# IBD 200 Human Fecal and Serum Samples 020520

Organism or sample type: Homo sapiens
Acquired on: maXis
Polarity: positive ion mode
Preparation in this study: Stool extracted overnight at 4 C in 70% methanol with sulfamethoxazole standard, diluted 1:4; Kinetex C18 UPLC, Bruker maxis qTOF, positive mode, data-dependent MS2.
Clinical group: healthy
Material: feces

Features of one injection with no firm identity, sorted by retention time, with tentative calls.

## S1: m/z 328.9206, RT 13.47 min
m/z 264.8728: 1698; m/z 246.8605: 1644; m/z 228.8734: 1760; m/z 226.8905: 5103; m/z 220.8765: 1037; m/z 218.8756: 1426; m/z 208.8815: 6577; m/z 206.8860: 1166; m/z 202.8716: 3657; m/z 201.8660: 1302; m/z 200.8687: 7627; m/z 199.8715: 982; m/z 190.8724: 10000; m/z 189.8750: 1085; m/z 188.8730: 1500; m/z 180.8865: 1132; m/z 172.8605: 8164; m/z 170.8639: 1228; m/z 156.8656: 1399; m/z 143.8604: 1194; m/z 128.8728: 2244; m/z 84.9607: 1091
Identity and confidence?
Likely inorganic or metal-containing ion.

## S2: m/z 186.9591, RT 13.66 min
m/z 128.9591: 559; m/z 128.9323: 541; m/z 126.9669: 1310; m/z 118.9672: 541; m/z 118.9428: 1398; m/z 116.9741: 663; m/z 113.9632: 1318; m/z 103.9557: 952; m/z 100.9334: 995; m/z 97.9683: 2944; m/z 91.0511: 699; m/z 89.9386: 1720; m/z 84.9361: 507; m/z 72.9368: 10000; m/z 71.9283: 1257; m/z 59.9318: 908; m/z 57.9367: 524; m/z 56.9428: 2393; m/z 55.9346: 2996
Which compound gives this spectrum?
Likely inorganic or metal-containing ion.

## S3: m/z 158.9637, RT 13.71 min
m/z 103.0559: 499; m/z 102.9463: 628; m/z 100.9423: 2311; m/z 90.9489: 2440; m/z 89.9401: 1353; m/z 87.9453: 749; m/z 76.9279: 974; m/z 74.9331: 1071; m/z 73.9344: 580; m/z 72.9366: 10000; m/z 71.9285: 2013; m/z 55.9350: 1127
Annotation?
Likely inorganic or metal-containing ion.
